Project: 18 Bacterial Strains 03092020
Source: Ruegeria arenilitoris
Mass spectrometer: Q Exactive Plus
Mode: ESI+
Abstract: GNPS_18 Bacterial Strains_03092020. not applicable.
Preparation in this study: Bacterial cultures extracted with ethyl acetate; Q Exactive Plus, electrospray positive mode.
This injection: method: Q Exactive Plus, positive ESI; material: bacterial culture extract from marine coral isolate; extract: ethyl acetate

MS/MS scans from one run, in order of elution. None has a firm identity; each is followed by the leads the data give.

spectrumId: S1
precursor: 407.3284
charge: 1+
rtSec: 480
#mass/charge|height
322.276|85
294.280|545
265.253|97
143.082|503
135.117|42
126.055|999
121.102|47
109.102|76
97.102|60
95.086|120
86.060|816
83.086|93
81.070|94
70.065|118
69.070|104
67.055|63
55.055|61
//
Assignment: Fragments with one fitting formula: 126.055 C6H8NO2+, 109.102 C8H13+, 97.102 C7H13+, 95.086 C7H11+, 86.060 C4H8NO+, 83.086 C6H11+, 81.070 C6H9+, 70.065 C4H8N+, 69.070 C5H9+, 67.055 C5H7+, 55.055 C4H7+. Candidate ion formulas, none certain: C24H43N2O3+ (100% of fragment height). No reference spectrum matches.

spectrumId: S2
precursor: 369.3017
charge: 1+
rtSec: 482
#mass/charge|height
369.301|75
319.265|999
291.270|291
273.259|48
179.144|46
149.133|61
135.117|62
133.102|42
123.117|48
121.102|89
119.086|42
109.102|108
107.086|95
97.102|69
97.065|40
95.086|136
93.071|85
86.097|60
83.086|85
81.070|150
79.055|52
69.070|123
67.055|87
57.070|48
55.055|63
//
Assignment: Composition C22H41O4+; not identified further.

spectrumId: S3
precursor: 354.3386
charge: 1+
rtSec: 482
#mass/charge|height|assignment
336.297|210|
319.302|257|
301.291|118|
175.149|113|
163.149|80|C12H19+
161.133|115|C12H17+
149.133|139|C11H17+
147.118|128|
137.133|113|C10H17+
135.117|197|C10H15+
133.102|130|C10H13+
125.133|113|C9H17+
123.117|242|C9H15+
121.102|268|C9H13+
119.086|113|C9H11+
111.117|378|C8H15+
111.081|110|C7H11O+
109.102|488|C8H13+
107.086|166|C8H11+
97.102|836|C7H13+
97.065|109|C6H9O+
95.086|897|C7H11+
93.071|167|C7H9+
90.056|849|C3H8NO2+
85.102|163|C6H13+
85.065|95|C5H9O+
83.086|876|C6H11+
81.070|835|C6H9+
79.055|125|C6H7+
76.040|114|C2H6NO2+
71.086|422|C5H11+
69.070|999|C5H9+
67.984|95|
67.055|404|C5H7+
57.070|528|C4H9+
55.055|465|C4H7+
//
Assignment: Ion C22H44NO2+, likely [M+H]+ of C22H43NO2; structure open.

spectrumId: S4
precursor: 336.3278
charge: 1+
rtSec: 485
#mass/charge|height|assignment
336.332|247|
319.301|625|C22H39O+ (loss of NH3)
301.290|303|C22H37+ (loss of H2O + NH3)
175.149|119|
163.149|84|C12H19+
161.133|134|C12H17+
149.133|131|C11H17+
147.117|130|C11H15+
137.133|138|C10H17+
135.117|238|C10H15+
133.102|156|C10H13+
125.097|84|C8H13O+
123.117|336|C9H15+
121.102|271|C9H13+
119.086|143|C9H11+
114.092|150|C6H12NO+
111.117|193|C8H15+
111.081|105|C7H11O+
109.102|606|C8H13+
107.086|214|C8H11+
105.070|120|C8H9+
100.076|142|C5H10NO+
97.102|511|C7H13+
97.065|198|C6H9O+
95.086|999|C7H11+
93.070|253|C7H9+
91.055|118|C7H7+
85.101|83|C6H13+
83.086|712|C6H11+
81.070|927|C6H9+
79.055|146|C6H7+
71.086|190|C5H11+
69.070|820|C5H9+
67.055|556|C5H7+
57.070|300|C4H9+
55.055|438|C4H7+
//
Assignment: A weak lead: FA 22:2 amide, C22H41NO, [M+H]+.

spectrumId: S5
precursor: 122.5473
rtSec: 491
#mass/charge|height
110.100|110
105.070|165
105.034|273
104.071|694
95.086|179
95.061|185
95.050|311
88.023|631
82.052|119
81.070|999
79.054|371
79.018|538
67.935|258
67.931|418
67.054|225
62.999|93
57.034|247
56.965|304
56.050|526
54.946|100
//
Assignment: No formula scored well. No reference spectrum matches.

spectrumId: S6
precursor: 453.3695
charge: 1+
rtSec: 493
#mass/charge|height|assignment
403.322|41|
308.295|41|C20H38NO+
175.108|193|C7H15N2O3+
143.082|93|C6H11N2O2+
126.055|334|C6H8NO2+
118.086|578|C5H12NO2+
109.102|46|C8H13+
102.055|87|C4H8NO2+
101.060|572|C5H9O2+
95.086|58|C7H11+
86.097|999|C5H12N+
86.060|89|C4H8NO+
81.070|56|C6H9+
69.070|47|C5H9+
67.055|46|C5H7+
59.049|71|C3H7O+
//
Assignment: Tentative composition C26H49N2O4+. Class: Carboxylic acids and derivatives.

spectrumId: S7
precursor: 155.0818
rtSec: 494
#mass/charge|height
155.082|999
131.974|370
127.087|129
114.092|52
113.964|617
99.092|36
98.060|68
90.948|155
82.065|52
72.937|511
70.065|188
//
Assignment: Composition C7H11N2O2+; not identified further. Some main peaks are unassigned, so the spectrum may be mixed.

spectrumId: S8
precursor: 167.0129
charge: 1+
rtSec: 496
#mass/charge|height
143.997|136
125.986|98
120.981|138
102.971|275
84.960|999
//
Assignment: Likely inorganic or metal-containing ion.

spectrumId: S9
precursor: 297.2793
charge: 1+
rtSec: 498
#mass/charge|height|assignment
279.232|77|
265.253|200|C18H33O+ (loss of CH4O)
256.264|122|
247.242|348|C18H31+ (loss of CH6O2)
219.212|77|C16H27+ (loss of C3H10O2)
191.180|90|
177.164|128|
163.148|188|C12H19+
153.129|94|
149.133|325|C11H17+
139.112|95|C9H15O+
137.132|98|C10H17+
135.117|454|C10H15+
125.132|83|C9H17+
125.096|146|C8H13O+
123.117|205|C9H15+
121.101|520|C9H13+
111.117|260|C8H15+
111.081|156|C7H11O+
109.101|469|C8H13+
107.086|321|C8H11+
97.101|629|C7H13+
97.065|226|C6H9O+
95.086|797|C7H11+
93.070|353|C7H9+
85.101|255|C6H13+
85.065|94|C5H9O+
83.086|786|C6H11+
81.070|734|C6H9+
79.054|179|C6H7+
71.086|454|C5H11+
71.049|73|C4H7O+
69.070|999|C5H9+
67.054|392|C5H7+
57.070|690|C4H9+
55.055|533|C4H7+
//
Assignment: A weak lead: FA 18:1 methyl ester, C19H36O2, [M+H]+.

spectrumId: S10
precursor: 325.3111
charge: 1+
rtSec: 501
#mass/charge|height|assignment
325.311|540|C21H41O2+ (precursor)
307.264|101|
289.289|82|C21H37+ (loss of 2 H2O)
191.180|94|
177.164|117|C13H21+
165.164|74|C12H21+
163.149|118|C12H19+
151.149|102|C11H19+
149.133|200|C11H17+
137.133|170|C10H17+
135.117|266|C10H15+
125.096|85|C8H13O+
123.117|360|C9H15+
121.101|293|C9H13+
113.096|85|C7H13O+
111.117|229|C8H15+
111.081|94|C7H11O+
109.101|691|C8H13+
107.086|247|C8H11+
99.081|134|C6H11O+
97.101|491|C7H13+
97.065|145|C6H9O+
95.086|999|C7H11+
93.070|232|C7H9+
85.101|173|C6H13+
85.065|239|C5H9O+
83.086|720|C6H11+
81.070|842|C6H9+
79.054|103|C6H7+
71.086|382|C5H11+
71.049|136|C4H7O+
69.070|849|C5H9+
67.054|432|C5H7+
57.070|643|C4H9+
57.034|140|C3H5O+
55.055|457|C4H7+
//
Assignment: Probably FA 21:1, C21H40O2, as [M+H]+.

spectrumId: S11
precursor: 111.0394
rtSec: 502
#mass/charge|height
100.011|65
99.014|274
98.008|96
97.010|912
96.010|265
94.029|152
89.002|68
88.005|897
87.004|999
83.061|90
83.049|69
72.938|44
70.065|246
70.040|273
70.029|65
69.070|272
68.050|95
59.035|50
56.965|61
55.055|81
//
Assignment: No formula scored well. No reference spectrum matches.

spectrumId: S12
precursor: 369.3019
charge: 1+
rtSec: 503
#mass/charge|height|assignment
355.287|301|
337.276|74|C21H37O3+ (loss of CH4O)
327.080|86|
319.265|999|
301.254|175|C21H33O+ (loss of CH8O3)
291.269|130|C20H35O+ (loss of C2H6O3)
273.258|142|C20H33+ (loss of C2H8O4)
235.207|64|
161.133|92|C12H17+
149.133|149|C11H17+
147.118|97|
135.117|337|C10H15+
133.102|109|C10H13+
123.117|129|C9H15+
121.102|559|C9H13+
119.086|101|C9H11+
111.117|128|C8H15+
111.081|66|C7H11O+
109.102|286|C8H13+
107.086|280|C8H11+
105.075|66|
104.071|542|
97.102|366|C7H13+
97.065|118|C6H9O+
95.086|564|C7H11+
93.070|381|C7H9+
91.055|142|C7H7+
83.086|319|C6H11+
81.070|501|C6H9+
79.055|192|C6H7+
71.086|105|C5H11+
69.070|389|C5H9+
67.974|67|
67.055|337|C5H7+
57.070|147|C4H9+
55.055|234|C4H7+
//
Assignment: Ion C22H41O4+, likely [M+H]+ of C22H40O4; structure open. Class: Fatty Acyls.

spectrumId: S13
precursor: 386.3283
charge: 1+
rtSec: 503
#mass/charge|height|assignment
355.286|850|
351.292|51|
337.276|84|
319.265|999|
301.254|173|C21H33O+ (loss of CH11NO3)
291.270|154|C20H35O+ (loss of C2H9NO3)
273.259|99|C20H33+
235.206|50|
175.149|51|
161.133|76|C12H17+
149.133|77|C11H17+
147.118|66|C11H15+
137.097|57|C9H13O+
135.117|264|C10H15+
133.102|92|C10H13+
123.117|77|C9H15+
121.102|427|C9H13+
120.081|133|
119.086|70|C9H11+
111.117|94|C8H15+
109.102|193|C8H13+
107.086|203|C8H11+
105.070|53|C8H9+
97.102|171|C7H13+
97.065|83|C6H9O+
95.086|342|C7H11+
93.070|290|C7H9+
91.055|69|C7H7+
83.086|234|C6H11+
81.070|348|C6H9+
79.055|127|C6H7+
71.086|59|C5H11+
69.070|262|C5H9+
67.055|240|C5H7+
57.070|94|C4H9+
55.055|146|C4H7+
//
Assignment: Composition C22H44NO4+; not identified further.

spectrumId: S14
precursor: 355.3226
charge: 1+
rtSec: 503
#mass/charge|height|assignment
319.301|129|
319.264|353|
301.254|85|
285.011|116|
273.259|80|C20H33+ (loss of C2H10O3)
163.149|109|C12H19+
149.133|175|C11H17+
147.118|106|C11H15+
137.133|126|C10H17+
135.117|312|C10H15+
133.102|140|C10H13+
125.133|134|C9H17+
123.117|212|C9H15+
121.102|427|C9H13+
119.086|87|C9H11+
111.117|374|C8H15+
109.102|465|C8H13+
107.086|236|C8H11+
105.070|78|C8H9+
99.081|132|C6H11O+
97.102|803|C7H13+
97.065|97|C6H9O+
95.086|855|C7H11+
93.070|322|C7H9+
91.059|199|
85.102|130|C6H13+
85.065|301|C5H9O+
83.086|922|C6H11+
81.070|783|C6H9+
79.055|141|C6H7+
73.047|90|
71.086|366|C5H11+
69.070|999|C5H9+
67.055|483|C5H7+
57.070|725|C4H9+
55.055|416|C4H7+
//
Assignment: Ion C22H43O3+, likely [M+H]+ of C22H42O3; structure open.

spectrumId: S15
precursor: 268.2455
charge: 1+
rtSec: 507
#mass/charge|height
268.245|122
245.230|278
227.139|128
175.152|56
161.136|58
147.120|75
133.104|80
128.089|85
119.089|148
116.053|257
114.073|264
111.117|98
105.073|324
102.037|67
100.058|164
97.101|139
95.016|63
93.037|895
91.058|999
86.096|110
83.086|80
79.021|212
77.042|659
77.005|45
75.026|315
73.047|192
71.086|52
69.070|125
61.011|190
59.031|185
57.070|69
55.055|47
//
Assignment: Fragments with one fitting formula: 57.070 C4H9+. No formula scored well. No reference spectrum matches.
